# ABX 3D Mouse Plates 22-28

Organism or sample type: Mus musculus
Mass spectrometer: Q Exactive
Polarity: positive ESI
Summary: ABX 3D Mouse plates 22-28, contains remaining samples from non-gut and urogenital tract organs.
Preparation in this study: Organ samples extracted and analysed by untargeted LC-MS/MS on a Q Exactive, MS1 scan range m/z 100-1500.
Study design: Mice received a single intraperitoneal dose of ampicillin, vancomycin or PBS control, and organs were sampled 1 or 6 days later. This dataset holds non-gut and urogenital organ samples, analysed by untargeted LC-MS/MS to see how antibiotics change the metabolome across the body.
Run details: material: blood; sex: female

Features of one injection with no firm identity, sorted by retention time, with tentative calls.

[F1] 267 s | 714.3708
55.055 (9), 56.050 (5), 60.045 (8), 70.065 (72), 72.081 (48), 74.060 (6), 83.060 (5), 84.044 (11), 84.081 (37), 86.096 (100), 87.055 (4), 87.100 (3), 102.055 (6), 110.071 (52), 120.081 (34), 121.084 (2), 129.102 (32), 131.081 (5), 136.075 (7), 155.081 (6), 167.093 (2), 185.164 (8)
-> Low-mass fragments fit 129.102 C6H13N2O+, 120.081 C8H10N+, 110.071 C5H8N3+, 86.096 C5H12N+, 84.081 C5H10N+, 84.044 C4H6NO+, 72.081 C4H10N+, 70.065 C4H8N+.

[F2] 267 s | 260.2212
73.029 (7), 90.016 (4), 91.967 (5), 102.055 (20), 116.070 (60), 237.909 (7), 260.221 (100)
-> Likely CCCCCCCCCCNC(C(=O)O)C(C)O or a close isomer (C14H29NO3, [M+H]+). Confidence 0.74.
Chance of each structure for C14H29NO3 [M+H]+: CCCCCCCCCCNC(C(=O)O)C(C)O 42% | CCCCCCCCC(C)NC(C(=O)O)C(C)O 4% | something else 54%

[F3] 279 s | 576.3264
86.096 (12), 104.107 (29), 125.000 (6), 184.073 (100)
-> Likely formula C28H50NO9P ([M+H]+, ion C28H51NO9P+). Confidence 0.97.

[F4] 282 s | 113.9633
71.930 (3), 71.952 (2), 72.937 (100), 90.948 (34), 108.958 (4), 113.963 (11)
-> Likely inorganic or metal-containing ion. Confidence 0.80.

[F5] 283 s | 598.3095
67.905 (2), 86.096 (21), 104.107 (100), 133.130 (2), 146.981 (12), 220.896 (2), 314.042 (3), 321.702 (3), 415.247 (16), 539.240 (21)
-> Ion formula probably C28H50NNaO9P+. Class: Glycerophospholipids. Confidence 0.59.

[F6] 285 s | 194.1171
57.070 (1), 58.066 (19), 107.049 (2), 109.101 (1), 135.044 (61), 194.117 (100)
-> Mass differences fit C3H9N to 135.044. [M]+ of C11H16NO2; best candidate, uncertain: (4-carboxyphenyl)methyl-trimethylazanium, C[N+](C)(C)Cc1ccc(C(=O)O)cc1. Confidence 0.57.
Chance of each structure for C11H16NO2 [M]+: (4-carboxyphenyl)methyl-trimethylazanium, C[N+](C)(C)Cc1ccc(C(=O)O)cc1 57% | (3-carboxyphenyl)methyl-trimethylazanium, C[N+](C)(C)Cc1cccc(C(=O)O)c1 6% | something else 37%

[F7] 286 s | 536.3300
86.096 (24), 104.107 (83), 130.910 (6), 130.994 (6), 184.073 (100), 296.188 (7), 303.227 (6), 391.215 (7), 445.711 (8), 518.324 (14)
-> Low-mass fragments fit 104.107 C5H14NO+, 86.096 C5H12N+.

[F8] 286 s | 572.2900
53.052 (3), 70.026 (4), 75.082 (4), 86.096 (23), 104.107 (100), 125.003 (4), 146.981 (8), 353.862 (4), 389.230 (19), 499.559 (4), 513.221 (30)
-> Low-mass fragments fit 104.107 C5H14NO+, 86.096 C5H12N+.

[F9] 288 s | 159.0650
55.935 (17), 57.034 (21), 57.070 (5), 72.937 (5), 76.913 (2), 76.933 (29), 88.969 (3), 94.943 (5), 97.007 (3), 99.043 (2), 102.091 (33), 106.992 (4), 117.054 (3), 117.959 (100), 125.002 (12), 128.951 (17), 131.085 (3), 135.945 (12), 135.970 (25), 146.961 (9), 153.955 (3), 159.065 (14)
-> Ion formula probably C7H11O4+. A better scan would help confirm this. Some main peaks are unassigned, so the spectrum may be mixed.

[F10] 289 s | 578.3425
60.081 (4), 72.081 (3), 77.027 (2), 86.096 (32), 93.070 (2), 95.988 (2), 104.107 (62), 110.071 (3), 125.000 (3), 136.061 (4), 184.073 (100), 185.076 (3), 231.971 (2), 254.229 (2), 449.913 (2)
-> Likely the lipid PC 20:2;O (C28H52NO9P, [M+H]+). Confidence 0.83.

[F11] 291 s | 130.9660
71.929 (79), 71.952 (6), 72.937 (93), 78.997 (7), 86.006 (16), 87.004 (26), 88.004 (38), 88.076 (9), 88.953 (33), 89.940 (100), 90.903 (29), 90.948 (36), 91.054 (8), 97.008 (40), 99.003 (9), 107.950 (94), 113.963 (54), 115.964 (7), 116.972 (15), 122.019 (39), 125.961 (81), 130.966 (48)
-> Likely iron adduct ion: FeC2H5NO2+. Confidence 0.97.

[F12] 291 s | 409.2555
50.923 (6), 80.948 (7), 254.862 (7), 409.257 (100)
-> Ion formula probably C21H38NaO6+. This ion alone may not settle the call.

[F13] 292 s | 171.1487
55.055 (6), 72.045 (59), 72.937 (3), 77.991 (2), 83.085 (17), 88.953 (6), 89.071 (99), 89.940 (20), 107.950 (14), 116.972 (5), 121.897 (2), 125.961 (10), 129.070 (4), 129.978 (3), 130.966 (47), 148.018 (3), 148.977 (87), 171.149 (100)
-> [M+H]+ of C9H18N2O; best candidate, uncertain: 3-Cyclohexyl-1,1-dimethylurea, CN(C)C(=O)NC1CCCCC1.

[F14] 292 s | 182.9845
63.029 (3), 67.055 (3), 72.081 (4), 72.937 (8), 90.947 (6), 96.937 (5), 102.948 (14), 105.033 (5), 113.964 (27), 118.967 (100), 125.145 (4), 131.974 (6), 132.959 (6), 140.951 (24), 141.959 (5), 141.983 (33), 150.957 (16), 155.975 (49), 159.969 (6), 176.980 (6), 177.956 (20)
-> Likely inorganic or metal-containing ion. Confidence 0.80.

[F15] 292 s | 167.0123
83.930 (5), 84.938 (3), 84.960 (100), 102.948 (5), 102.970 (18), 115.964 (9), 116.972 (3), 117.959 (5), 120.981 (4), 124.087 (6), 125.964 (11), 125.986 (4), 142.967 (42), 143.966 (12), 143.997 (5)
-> Likely inorganic or metal-containing ion. Confidence 0.80.

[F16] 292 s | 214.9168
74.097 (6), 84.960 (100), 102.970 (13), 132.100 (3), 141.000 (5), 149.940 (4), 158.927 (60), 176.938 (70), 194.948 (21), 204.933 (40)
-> Likely inorganic or metal-containing ion. Confidence 0.80.

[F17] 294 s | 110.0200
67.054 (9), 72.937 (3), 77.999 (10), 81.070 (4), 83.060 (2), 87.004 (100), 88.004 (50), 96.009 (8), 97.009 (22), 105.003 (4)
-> Likely magnesium adduct ion: MgC2H4N3O+. Confidence 0.91.

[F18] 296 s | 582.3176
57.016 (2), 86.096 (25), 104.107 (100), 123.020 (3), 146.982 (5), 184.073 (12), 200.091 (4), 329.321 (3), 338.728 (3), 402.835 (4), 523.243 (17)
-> Likely the lipid PC 20:3 (C28H50NO8P, [M+Na]+). Confidence 0.75.

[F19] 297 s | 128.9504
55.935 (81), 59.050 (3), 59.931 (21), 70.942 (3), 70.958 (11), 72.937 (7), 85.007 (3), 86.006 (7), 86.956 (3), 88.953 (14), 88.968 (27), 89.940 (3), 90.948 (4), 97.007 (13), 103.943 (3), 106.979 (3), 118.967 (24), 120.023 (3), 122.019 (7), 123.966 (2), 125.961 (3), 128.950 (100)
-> Likely inorganic or metal-containing ion. Confidence 0.80.

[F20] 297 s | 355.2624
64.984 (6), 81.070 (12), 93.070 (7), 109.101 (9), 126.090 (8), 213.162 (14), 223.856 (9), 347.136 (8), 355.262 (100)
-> Ion formula probably C24H35O2+. Confidence 0.80.
Chance of each structure: Bufadienolide, CC12CCCCC1CCC1C2CCC2(C)C(c3ccc(=O)oc3)CCC12 as [M+H]+ 22% | antroquinonol, COC1=C(OC)C(O)C(CC=C(C)CCC=C(C)CCC=C(C)C)C(C)C1=O as [M+H-2H2O]+ 9% | something else 69%

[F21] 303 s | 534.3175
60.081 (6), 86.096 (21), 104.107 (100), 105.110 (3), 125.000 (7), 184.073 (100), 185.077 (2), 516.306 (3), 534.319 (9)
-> Likely the lipid PC 18:2 (C26H48NO8P, [M+H]+). Confidence 0.88.

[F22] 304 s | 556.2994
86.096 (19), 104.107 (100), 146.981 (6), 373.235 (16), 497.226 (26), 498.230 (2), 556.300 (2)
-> Mass differences fit C3H9N to 497.226. Likely formula C26H48NO8P ([M+Na]+, ion C26H48NNaO8P+). Confidence 0.82.
Chance of each structure for C26H48NO8P [M+Na]+: CCCCCc1oc(CCCCCCC(=O)OCC(O)COP(=O)([O-])OCC[N+](C)(C)C)c(C)c1C (in silico) 12% | CCCCCc1oc(CCCCCCC(=O)OC(CO)COP(=O)([O-])OCC[N+](C)(C)C)c(C)c1C (in silico) 5% | something else 83%
